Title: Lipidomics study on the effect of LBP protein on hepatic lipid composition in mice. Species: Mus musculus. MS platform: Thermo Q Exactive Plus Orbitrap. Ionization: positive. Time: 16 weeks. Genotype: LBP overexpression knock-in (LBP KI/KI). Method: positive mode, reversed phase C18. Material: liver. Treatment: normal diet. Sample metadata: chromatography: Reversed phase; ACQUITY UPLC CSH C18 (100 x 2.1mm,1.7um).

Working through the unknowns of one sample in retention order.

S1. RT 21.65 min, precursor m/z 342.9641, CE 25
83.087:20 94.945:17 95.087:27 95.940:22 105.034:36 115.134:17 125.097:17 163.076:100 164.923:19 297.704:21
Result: Small ions: 125.097 C8H13O+, 95.087 C7H11+, 83.087 C6H11+. The spectrum may be mixed.

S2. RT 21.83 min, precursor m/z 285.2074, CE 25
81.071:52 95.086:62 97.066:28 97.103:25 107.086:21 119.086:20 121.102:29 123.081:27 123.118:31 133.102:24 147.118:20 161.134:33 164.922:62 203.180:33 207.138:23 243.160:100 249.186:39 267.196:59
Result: Ion formula C16H29O4+; adduct and structure open. Estimated probability 0.98. The spectrum may be mixed.
Assigned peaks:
  81.071: C6H9+
  95.086: C7H11+
  97.066: C6H9O+
  97.103: C7H13+
  107.086: C8H11+
  119.086: C9H11+
  121.102: C9H13+
  123.081: C8H11O+
  123.118: C9H15+
  133.102: C10H13+
  147.118: C11H15+

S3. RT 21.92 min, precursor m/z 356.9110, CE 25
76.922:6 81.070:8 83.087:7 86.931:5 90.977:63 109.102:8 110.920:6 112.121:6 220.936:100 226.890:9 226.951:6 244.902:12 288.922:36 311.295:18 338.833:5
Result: Small ions: 109.102 C8H13+, 83.087 C6H11+, 81.070 C6H9+.

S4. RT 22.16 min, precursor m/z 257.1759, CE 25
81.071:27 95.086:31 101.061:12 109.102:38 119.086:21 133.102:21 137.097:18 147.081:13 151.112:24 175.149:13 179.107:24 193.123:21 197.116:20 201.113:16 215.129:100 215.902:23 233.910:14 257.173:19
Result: C14H25O4+; most likely C14H24O4 as [M+H]+. No structure assigned. Estimated probability 0.80. The spectrum may be mixed.
Assigned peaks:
  81.071: C6H9+
  95.086: C7H11+
  101.061: C5H9O2+
  109.102: C8H13+
  119.086: C9H11+
  133.102: C10H13+
  137.097: C9H13O+
  151.112: C10H15O+
  175.149: C13H19+
  179.107: C11H15O2+
  193.123: C12H17O2+
  201.113: C10H17O4+
  215.129: C11H19O4+

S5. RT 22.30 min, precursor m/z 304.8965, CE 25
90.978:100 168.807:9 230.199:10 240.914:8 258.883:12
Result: Likely inorganic or metal-containing ion. Estimated probability 0.65.

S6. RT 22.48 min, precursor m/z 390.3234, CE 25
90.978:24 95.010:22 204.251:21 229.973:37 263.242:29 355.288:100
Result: Ion formula probably C21H44NO5+. Much of the strong signal is not assigned to this ion.

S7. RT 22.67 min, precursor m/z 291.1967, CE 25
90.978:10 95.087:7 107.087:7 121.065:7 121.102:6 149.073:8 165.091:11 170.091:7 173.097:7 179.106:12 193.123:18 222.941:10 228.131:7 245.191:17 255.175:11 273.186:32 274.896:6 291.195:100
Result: Mass differences fit CH2O2 to 245.191. Small ions: 121.102 C9H13+, 121.065 C8H9O+, 95.087 C7H11+.

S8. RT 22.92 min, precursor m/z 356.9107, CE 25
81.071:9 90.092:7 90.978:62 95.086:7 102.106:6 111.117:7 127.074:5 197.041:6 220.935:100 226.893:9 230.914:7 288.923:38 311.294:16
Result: Small ions: 111.117 C8H15+, 95.086 C7H11+, 90.092 C4H12NO+, 81.071 C6H9+.

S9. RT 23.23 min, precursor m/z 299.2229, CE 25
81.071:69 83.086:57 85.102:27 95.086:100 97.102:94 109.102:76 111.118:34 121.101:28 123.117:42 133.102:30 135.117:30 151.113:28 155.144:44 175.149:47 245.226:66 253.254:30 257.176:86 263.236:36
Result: Ion formula probably C17H31O4+. This spectrum alone may not be enough to confirm it. Estimated probability 0.73. The spectrum may be mixed.
Assigned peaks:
  81.071: C6H9+
  83.086: C6H11+
  85.102: C6H13+
  95.086: C7H11+
  97.102: C7H13+
  109.102: C8H13+
  111.118: C8H15+
  123.117: C9H15+
  133.102: C10H13+
  135.117: C10H15+
  151.113: C10H15O+
  155.144: C10H19O+

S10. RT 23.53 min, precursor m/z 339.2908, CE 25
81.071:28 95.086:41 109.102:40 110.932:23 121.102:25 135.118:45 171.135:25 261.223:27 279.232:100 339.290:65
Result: Ion formula C21H39O3+; adduct and structure open. Estimated probability 1.00.
Assigned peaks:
  81.071: C6H9+
  95.086: C7H11+
  109.102: C8H13+
  121.102: C9H13+
  135.118: C10H15+
  261.223: C18H29O+
  339.290: C21H39O3+ (precursor)

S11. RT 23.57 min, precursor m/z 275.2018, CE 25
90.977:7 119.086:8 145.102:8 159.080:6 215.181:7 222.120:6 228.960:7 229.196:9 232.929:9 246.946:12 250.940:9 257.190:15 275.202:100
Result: Ion formula probably C18H27O2+.

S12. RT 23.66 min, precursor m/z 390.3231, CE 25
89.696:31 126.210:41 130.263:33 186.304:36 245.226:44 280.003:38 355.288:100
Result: Ion formula probably C21H44NO5+. Much of the strong signal is not assigned to this ion.

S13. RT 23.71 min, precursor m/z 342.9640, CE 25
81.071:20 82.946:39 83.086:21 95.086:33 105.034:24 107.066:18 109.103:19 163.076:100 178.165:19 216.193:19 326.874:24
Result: Small ions: 109.103 C8H13+, 95.086 C7H11+, 83.086 C6H11+, 81.071 C6H9+. The spectrum may be mixed.

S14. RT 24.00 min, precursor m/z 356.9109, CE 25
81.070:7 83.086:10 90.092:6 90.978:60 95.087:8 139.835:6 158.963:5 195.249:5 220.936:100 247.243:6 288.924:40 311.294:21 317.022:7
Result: Small ions: 95.087 C7H11+, 90.092 C4H12NO+, 83.086 C6H11+, 81.070 C6H9+.
